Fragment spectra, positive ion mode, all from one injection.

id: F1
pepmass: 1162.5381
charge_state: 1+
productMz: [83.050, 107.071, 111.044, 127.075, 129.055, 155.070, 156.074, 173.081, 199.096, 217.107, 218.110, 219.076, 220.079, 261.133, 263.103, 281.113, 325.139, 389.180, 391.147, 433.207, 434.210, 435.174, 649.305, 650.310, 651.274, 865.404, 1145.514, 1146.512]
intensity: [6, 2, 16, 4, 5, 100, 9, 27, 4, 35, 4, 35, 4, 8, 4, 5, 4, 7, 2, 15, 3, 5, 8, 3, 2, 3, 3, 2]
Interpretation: Fragments with one fitting formula: 111.044 C6H7O2+, 83.050 C5H7O+. Retention 340 s.

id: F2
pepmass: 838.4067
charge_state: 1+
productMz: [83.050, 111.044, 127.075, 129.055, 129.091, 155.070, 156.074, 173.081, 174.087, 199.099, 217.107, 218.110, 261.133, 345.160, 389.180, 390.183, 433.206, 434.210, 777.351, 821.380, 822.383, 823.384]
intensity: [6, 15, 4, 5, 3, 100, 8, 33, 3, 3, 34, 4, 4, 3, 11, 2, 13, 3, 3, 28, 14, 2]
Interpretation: Ion C38H64NO19+, likely [M+NH4]+ of C38H60O19; structure open. Retention 341 s.
Peak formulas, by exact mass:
- m/z 83.050 C5H7O+
- m/z 111.044 C6H7O2+
- m/z 129.055 C6H9O3+
- m/z 173.081 C8H13O4+
- m/z 217.107 C10H17O5+
- m/z 389.180 C18H29O9+
- m/z 433.206 C20H33O10+
- m/z 821.380 C38H61O19+

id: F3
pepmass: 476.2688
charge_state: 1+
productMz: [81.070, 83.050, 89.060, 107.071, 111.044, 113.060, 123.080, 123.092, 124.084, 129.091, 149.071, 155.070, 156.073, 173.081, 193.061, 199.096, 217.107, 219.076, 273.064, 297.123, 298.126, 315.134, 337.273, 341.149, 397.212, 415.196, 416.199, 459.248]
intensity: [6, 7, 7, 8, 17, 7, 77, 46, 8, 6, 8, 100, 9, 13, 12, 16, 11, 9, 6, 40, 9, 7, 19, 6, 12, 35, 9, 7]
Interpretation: Fragments with one fitting formula: 129.091 C7H13O2+, 123.092 C7H11N2+, 123.080 C8H11O+, 113.060 C6H9O2+, 111.044 C6H7O2+, 107.071 C4H11O3+, 89.060 C4H9O2+, 83.050 C5H7O+, 81.070 C6H9+. Retention 342 s.

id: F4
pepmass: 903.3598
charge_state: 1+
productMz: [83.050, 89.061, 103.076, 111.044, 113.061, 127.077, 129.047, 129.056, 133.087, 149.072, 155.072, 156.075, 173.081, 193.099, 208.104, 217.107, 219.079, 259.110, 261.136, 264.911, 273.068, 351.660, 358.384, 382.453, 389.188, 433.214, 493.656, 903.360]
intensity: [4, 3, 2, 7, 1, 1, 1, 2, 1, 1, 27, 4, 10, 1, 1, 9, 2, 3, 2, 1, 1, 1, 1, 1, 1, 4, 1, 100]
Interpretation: Ion formula probably C40H64KO20+. Another ion of the same compound would help confirm this. Retention 344 s.

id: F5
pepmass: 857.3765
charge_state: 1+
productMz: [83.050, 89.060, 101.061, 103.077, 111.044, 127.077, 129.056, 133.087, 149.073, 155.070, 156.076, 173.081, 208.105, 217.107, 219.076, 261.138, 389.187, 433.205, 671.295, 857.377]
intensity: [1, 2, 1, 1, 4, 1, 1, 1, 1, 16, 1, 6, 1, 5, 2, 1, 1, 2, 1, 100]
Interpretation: Fragments with one fitting formula: 111.044 C6H7O2+, 89.060 C4H9O2+. Retention 344 s.

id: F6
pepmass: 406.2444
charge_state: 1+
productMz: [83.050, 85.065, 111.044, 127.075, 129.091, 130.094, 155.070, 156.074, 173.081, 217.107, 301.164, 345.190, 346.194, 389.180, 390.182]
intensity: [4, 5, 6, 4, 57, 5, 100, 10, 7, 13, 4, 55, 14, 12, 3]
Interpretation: Fragments with one fitting formula: 129.091 C7H13O2+, 111.044 C6H7O2+. Tentative formulas, best first: C19H36NO8+, score 0.41. Retention 344 s.

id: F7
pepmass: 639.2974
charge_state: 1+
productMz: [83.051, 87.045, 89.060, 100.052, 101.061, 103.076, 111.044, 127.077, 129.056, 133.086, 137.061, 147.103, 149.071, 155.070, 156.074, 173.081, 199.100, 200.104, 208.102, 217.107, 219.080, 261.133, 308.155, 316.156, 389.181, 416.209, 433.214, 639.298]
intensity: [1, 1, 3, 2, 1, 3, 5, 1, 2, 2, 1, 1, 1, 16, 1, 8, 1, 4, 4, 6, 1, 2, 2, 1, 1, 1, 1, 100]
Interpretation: Fragments with one fitting formula: 111.044 C6H7O2+, 103.076 C5H11O2+, 89.060 C4H9O2+. Possible markers: 89.060 (polyethylene glycol unit). Retention 345 s.

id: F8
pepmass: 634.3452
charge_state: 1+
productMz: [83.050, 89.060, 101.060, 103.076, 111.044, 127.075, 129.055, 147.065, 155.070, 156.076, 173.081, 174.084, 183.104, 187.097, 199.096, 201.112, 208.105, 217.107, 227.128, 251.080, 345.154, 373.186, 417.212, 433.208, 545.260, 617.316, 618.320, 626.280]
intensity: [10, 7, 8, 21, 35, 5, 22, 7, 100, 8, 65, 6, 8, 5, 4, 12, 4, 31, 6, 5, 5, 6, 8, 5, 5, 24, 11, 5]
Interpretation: Fragments with one fitting formula: 129.055 C6H9O3+, 127.075 C7H11O2+, 111.044 C6H7O2+, 103.076 C5H11O2+, 101.060 C5H9O2+, 89.060 C4H9O2+, 83.050 C5H7O+. Tentative formulas, best first: C30H52NO13+, score 0.27. Retention 347 s.

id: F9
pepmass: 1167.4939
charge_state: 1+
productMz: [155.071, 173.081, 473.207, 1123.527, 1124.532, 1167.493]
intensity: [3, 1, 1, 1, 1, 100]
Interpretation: Fragments with one fitting formula: 173.081 C8H13O4+. Retention 347 s.

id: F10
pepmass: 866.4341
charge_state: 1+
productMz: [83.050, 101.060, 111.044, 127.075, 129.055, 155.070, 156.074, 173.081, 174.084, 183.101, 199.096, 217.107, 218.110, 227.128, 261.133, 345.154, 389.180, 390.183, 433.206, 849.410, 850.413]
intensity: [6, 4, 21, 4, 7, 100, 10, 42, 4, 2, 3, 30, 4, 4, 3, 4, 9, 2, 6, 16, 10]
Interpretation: Mass differences fit NH3 to 849.410. Fragments with one fitting formula: 111.044 C6H7O2+, 83.050 C5H7O+. Retention 348 s.

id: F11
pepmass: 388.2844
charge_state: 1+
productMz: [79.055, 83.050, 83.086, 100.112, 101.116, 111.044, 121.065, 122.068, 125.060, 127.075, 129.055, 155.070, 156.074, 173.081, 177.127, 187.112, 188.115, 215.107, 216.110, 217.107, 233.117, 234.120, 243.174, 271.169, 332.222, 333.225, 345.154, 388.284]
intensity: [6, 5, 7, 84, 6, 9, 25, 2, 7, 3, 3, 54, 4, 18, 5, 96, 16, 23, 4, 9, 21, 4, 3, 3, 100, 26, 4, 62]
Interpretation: Ion C24H38NO3+, likely [M+H]+ of C24H37NO3; structure open. Retention 348 s.
Peak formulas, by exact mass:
- m/z 79.055 C6H7+
- m/z 83.050 C5H7O+
- m/z 83.086 C6H11+
- m/z 100.112 C6H14N+
- m/z 111.044 C6H7O2+
- m/z 121.065 C8H9O+
- m/z 125.060 C7H9O2+
- m/z 177.127 C12H17O+
- m/z 187.112 C13H15O+
- m/z 215.107 C14H15O2+
- m/z 233.117 C14H17O3+
- m/z 332.222 C20H30NO3+
- m/z 388.284 C24H38NO3+ precursor

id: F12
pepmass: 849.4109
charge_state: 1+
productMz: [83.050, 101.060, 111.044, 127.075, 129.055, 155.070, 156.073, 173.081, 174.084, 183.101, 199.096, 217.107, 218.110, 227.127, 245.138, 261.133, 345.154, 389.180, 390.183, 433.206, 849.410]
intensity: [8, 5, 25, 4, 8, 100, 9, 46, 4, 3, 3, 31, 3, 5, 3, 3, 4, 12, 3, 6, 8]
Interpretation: Fragments with one fitting formula: 111.044 C6H7O2+, 101.060 C5H9O2+, 83.050 C5H7O+. Retention 350 s.

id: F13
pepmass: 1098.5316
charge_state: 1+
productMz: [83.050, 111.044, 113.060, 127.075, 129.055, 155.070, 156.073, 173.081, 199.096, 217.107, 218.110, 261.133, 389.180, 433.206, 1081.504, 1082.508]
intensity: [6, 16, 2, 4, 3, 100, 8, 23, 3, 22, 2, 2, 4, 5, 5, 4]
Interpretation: Ion C50H84NO25+, likely [M+NH4]+ of C50H80O25; structure open. Retention 354 s.
Peak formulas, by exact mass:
- m/z 83.050 C5H7O+
- m/z 111.044 C6H7O2+
- m/z 127.075 C7H11O2+
- m/z 173.081 C8H13O4+
- m/z 217.107 C10H17O5+
- m/z 389.180 C18H29O9+
- m/z 433.206 C20H33O10+
- m/z 1081.504 C50H81O25+

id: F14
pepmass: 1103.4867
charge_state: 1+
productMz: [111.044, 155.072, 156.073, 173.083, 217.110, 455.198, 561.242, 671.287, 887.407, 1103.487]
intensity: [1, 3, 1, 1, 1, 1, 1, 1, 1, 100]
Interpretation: Ion formula probably C52H79O25+. This scan alone may not settle the call. Retention 354 s.

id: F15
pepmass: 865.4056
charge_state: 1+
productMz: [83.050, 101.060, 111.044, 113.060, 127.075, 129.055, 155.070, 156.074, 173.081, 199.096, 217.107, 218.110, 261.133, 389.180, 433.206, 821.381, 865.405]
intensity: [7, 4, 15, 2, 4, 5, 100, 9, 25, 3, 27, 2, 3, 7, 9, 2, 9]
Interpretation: Ion formula probably C40H65O20+. Retention 355 s.
Peak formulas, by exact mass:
- m/z 83.050 C5H7O+
- m/z 111.044 C6H7O2+
- m/z 127.075 C7H11O2+
- m/z 129.055 C6H9O3+
- m/z 173.081 C8H13O4+
- m/z 217.107 C10H17O5+
- m/z 389.180 C18H29O9+
- m/z 433.206 C20H33O10+
- m/z 865.405 C40H65O20+ precursor

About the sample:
Organism or sample type: Homo sapiens
Instrument: Q Exactive
Study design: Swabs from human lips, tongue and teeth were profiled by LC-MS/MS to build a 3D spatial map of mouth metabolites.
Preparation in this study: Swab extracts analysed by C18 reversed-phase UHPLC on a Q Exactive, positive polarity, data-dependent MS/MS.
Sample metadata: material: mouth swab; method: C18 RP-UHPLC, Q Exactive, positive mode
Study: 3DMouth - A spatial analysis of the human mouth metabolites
Tags: Human, Swab, Mouth, Teeth
